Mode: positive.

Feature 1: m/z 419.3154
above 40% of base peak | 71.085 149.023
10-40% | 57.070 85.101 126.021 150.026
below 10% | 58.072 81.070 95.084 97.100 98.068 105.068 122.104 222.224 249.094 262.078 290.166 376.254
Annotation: C26H43O4+; most likely C26H42O4 as [M+H]+. No structure assigned. Likely class: Benzene and substituted derivatives. A better scan would help confirm this. (p = 0.76). Elutes at 9.1 min.
Peak assignments: m/z 149.023 C8H5O3+; m/z 85.101 C6H13+; m/z 81.070 C6H9+; m/z 71.085 C5H11+; m/z 57.070 C4H9+
Structure candidates for C26H42O4 [M+H]+, most likely first: Diisononyl phthalate, CC(C)CCCCCCOC(=O)c1ccccc1C(=O)OCCCCCCC(C)C: 0.27; Octyl decyl phthalate, CCCCCCCCCCOC(=O)c1ccccc1C(=O)OCCCCCCCC: 0.04; not listed: 0.69

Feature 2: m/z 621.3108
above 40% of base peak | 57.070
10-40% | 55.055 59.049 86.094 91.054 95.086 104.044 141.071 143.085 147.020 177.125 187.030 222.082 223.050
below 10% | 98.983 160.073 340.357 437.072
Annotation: Best ion formula, uncertain: C34H45N4O5S+. (p = 0.57). Elutes at 9.0 min.
Peak assignments: m/z 222.082 C11H14N2OS+•; m/z 187.030 C7H9NO3S+•; m/z 143.085 C11H11+; m/z 141.071 C11H9+; m/z 95.086 C7H11+; m/z 91.054 C7H7+; m/z 59.049 C3H7O+; m/z 57.070 C4H9+; m/z 55.055 C4H7+

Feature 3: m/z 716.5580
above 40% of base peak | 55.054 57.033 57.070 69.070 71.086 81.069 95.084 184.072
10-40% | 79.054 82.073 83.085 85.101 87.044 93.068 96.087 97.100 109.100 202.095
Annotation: Best ion formula, uncertain: C40H79NO7P+. Likely class: Glycerophospholipids. (p = 0.57). Elutes at 9.0 min.
Peak assignments: m/z 184.072 C5H15NO4P+; m/z 109.100 C8H13+; m/z 87.044 C4H7O2+; m/z 85.101 C6H13+; m/z 83.085 C6H11+; m/z 81.069 C6H9+; m/z 79.054 C6H7+; m/z 71.086 C5H11+; m/z 69.070 C5H9+; m/z 57.070 C4H9+; m/z 57.033 C3H5O+; m/z 55.054 C4H7+

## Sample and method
Species: Tunicata
Mass spectrometer: 6545 Q-TOF LC/MS
Preparation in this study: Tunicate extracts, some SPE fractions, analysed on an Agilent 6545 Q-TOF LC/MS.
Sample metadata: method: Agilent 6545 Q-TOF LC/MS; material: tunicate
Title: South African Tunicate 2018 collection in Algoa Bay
